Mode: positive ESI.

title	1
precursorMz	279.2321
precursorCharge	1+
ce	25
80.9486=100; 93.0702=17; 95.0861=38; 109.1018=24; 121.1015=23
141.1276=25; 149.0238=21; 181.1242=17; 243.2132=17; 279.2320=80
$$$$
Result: Composition C18H31O2+; not identified further. A better scan would help confirm this. The spectrum may be mixed. Elutes at 208 s.

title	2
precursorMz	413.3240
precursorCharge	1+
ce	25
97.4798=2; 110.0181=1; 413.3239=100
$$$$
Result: Ion formula probably C22H46NaO5+. This ion alone may not settle the call. Elutes at 188 s.

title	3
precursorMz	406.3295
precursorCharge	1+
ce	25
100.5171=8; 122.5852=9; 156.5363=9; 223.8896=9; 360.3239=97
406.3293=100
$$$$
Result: Ion formula probably C23H45NNaO3+. A better scan would help confirm this. Elutes at 201 s.

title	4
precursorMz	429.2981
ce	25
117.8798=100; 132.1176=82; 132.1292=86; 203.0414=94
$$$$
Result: Ion formula probably C22H46KO5+. This ion alone may not settle the call. Much of the strong signal is not assigned to this ion. Elutes at 192 s.

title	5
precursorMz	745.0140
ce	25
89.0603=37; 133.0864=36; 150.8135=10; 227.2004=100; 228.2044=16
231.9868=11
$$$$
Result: Fragments with one fitting formula: 133.0864 C6H13O3+, 89.0603 C4H9O2+. Possible markers: 133.0864 (polyethylene glycol unit), 89.0603 (polyethylene glycol unit). Elutes at 211 s.

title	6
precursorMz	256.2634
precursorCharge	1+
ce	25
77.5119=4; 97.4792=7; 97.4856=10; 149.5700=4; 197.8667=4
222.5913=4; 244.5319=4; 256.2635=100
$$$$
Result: Ion formula probably C16H34NO+. A better scan would help confirm this. Elutes at 198 s.

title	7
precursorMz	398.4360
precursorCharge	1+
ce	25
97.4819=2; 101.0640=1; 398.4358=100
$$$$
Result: Ion formula probably C26H56NO+. A better scan would help confirm this. Elutes at 200 s.

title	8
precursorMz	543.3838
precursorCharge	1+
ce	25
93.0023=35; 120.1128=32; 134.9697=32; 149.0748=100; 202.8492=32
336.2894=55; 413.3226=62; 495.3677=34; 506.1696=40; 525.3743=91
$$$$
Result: Composition C29H55N2O5S+; not identified further. A better scan would help confirm this. Elutes at 201 s.

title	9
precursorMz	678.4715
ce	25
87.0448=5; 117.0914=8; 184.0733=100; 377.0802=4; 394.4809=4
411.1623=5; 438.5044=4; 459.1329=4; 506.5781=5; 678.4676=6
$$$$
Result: Fragments with one fitting formula: 117.0914 C6H13O2+. Formula candidates: C35H69NO9P+ 0.40. The spectrum may be mixed. Elutes at 198 s.

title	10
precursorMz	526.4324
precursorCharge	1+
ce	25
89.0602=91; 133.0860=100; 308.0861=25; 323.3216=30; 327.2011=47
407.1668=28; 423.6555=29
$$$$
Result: Likely formula C27H56O8 ([M+NH4]+, ion C27H60NO8+). Class: Organooxygen compounds. A better scan would help confirm this. Estimated probability 0.92. Elutes at 210 s.
Candidates for C27H56O8 [M+NH4]+, with the chance of each: 0.17 CCCCCCCCCCCCCOCCOCCOCCOCCOCCOCCOCCO | 0.09 CCCCCCCCCCCC(C)OCCOCCOCCOCCOCCOCCOCCO (in silico) | 0.74 not listed

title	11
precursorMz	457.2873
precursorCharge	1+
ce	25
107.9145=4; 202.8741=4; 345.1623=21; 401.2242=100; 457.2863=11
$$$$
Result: Ion formula probably C28H42O3P+. A better scan would help confirm this. Elutes at 211 s.

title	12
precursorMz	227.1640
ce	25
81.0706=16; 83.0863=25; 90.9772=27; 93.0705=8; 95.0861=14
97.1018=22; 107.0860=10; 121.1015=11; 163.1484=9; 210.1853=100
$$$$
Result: Composition C13H23O3+; not identified further. Much of the strong signal is not assigned to this ion. The spectrum may be mixed. Elutes at 191 s.

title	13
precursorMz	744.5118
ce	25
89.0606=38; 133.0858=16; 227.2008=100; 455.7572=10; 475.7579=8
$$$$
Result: [M+NH4]+ of C36H70O14; a weak lead is CCCCCCCCCCCC(=O)OCCOCCOCCOCCOCCOCCOCCOCCOCCOCCOCCOC(C)=O or something close to it. Class: Fatty Acyls. A better scan would help confirm this. Estimated probability 0.64. Elutes at 212 s.
Peak formulas, by exact mass: 89.0606 = C4H9O2+ | 133.0858 = C6H13O3+ | 227.2008 = C14H27O2+
Candidates for C36H70O14 [M+NH4]+, with the chance of each: 0.64 CCCCCCCCCCCC(=O)OCCOCCOCCOCCOCCOCCOCCOCCOCCOCCOCCOC(C)=O | 0.36 not listed

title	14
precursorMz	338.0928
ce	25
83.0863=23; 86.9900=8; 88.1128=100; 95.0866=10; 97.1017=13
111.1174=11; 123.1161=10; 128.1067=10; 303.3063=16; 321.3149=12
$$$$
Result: Fragments with one fitting formula: 111.1174 C8H15+, 97.1017 C7H13+, 88.1128 C5H14N+, 83.0863 C6H11+. The spectrum may be mixed. Elutes at 212 s.

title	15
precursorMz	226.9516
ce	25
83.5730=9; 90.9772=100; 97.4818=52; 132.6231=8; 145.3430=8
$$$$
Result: Reads as salt cluster ion (C3HO4F3Na3+). A better scan would help confirm this. Estimated probability 0.95. Elutes at 211 s.

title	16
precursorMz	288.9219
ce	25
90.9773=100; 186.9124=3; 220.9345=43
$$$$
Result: Likely inorganic or metal-containing ion. Estimated probability 0.65. Elutes at 191 s.

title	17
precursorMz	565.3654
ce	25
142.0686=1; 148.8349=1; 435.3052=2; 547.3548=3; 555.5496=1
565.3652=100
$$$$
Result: Likely formula C29H54N2O5S ([M+Na]+, ion C29H54N2NaO5S+). Class: Fatty Acyls. This ion alone may not settle the call. Estimated probability 0.88. Elutes at 199 s.
Peak formulas, by exact mass: 142.0686 = C7H12NS+ | 435.3052 = C25H43N2O2S+ loss of C4H11NaO3 | 547.3548 = C29H52N2NaO4S+ loss of H2O | 565.3652 = precursor

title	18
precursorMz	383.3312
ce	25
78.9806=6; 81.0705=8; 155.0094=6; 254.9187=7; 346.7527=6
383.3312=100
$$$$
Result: Ion formula probably C27H43O+. Elutes at 208 s.

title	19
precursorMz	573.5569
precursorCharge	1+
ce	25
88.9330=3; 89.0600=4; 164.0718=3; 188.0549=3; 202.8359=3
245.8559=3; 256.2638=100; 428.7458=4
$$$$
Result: Formula candidates: C34H73N2O4+ 0.87. Elutes at 192 s.

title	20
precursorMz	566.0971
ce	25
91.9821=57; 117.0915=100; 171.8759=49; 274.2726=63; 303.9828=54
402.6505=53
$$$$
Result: Likely inorganic or metal-containing ion. Estimated probability 0.65. The spectrum may be mixed. Elutes at 200 s.

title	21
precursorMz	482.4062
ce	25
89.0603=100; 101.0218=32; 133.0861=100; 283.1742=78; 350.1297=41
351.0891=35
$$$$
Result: Likely formula C25H52O7 ([M+NH4]+, ion C25H56NO7+). Class: Organooxygen compounds. A better scan would help confirm this. Estimated probability 0.87. Elutes at 213 s.
Candidates for C25H52O7 [M+NH4]+, with the chance of each: 0.25 CCCCCCCCCCCCCOCCOCCOCCOCCOCCOCCO | 0.05 CCCCCCCCCCCC(C)OCCOCCOCCOCCOCCOCCO (in silico) | 0.70 not listed

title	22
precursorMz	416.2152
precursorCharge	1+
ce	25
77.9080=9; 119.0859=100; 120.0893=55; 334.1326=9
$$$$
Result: Ion formula probably C24H31O6+. The selected precursor is its M+1 isotope peak. Estimated probability 0.90. Elutes at 196 s.

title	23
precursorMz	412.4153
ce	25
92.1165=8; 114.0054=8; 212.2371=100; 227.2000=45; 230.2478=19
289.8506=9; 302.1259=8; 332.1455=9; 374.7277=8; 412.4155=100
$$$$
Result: Ion formula probably C26H54NO2+. A better scan would help confirm this. Elutes at 201 s.

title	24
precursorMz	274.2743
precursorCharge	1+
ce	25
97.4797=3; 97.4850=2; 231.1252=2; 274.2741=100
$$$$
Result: Ion formula probably C16H36NO2+. A better scan would help confirm this. Elutes at 185 s.

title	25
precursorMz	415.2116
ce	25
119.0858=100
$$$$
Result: Ion formula probably C24H31O6+. Estimated probability 0.78. Elutes at 196 s.
Peak formulas, by exact mass: 119.0858 = C9H11+
Candidates for C24H30O6 [M+H]+, with the chance of each: 0.34 CCc1ccc(C2OC3COC(c4ccc(CC)cc4)OC3C(C(O)CO)O2)cc1 | 0.12 Dimethyldibenzylidene sorbitol, Cc1ccc(C2OC3COC(c4ccc(C)c(C)c4)OC3C(C(O)CO)O2)cc1C | 0.54 not listed

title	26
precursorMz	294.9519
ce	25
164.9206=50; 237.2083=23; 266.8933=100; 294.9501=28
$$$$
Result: Likely inorganic or metal-containing ion. A better scan would help confirm this. Estimated probability 0.78. The spectrum may be mixed. Elutes at 214 s.

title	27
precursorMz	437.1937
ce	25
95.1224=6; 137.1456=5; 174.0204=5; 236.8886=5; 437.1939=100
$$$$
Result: Ion formula probably C24H30NaO6+. This ion alone may not settle the call. Elutes at 193 s.

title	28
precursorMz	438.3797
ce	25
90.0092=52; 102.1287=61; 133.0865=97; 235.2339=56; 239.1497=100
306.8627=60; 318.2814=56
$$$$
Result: Composition C23H52NO6+; not identified further. Class: Organooxygen compounds. A better scan would help confirm this. Estimated probability 0.94. Elutes at 213 s.
Peak formulas, by exact mass: 239.1497 = C10H23O6+ loss of C13H29N

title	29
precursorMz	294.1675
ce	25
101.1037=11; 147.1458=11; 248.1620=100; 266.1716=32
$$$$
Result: Composition C14H25NNaO4+; not identified further. This ion alone may not settle the call. Elutes at 190 s.

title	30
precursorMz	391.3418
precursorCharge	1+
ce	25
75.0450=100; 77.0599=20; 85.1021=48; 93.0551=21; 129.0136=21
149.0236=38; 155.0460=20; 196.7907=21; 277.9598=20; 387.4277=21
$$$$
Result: Ion formula probably C22H47O5+. Estimated probability 0.76. Elutes at 189 s.
Peak formulas, by exact mass: 75.0450 = C3H7O2+ | 77.0599 = C3H9O2+ | 85.1021 = C6H13+ | 93.0551 = C3H9O3+
Candidates for C22H46O5 [M+H]+, with the chance of each: 0.09 3-(2-butoxy-3-dodecoxypropoxy)propane-1,2-diol, CCCCCCCCCCCCOCC(COCC(O)CO)OCCCC | 0.08 1-(2-hydroxy-3-octoxypropoxy)-3-octoxypropan-2-ol, CCCCCCCCOCC(O)COCC(O)COCCCCCCCC | 0.08 3-(3-hexadecoxy-2-hydroxypropoxy)propane-1,2-diol, CCCCCCCCCCCCCCCCOCC(O)COCC(O)CO | 0.06 2-butoxy-3-(3-dodecoxy-2-hydroxypropoxy)propan-1-ol, CCCCCCCCCCCCOCC(O)COCC(CO)OCCCC | 0.04 3-(1-butoxy-3-dodecoxypropan-2-yl)oxypropane-1,2-diol, CCCCCCCCCCCCOCC(COCCCC)OCC(O)CO | 0.65 not listed

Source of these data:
Instrument: Thermo Q Exactive Orbitrap
Method: positive ion mode
Run type: pooled QC
This injection: material: Renal cancer cells (RCC4); chromatography: Reversed phase; ACQUITY UPLC CSH C18 (150 x 2.1mm,1.7um); sample source: Renal cancer cells (RCC4) Factor Value[Ion
Data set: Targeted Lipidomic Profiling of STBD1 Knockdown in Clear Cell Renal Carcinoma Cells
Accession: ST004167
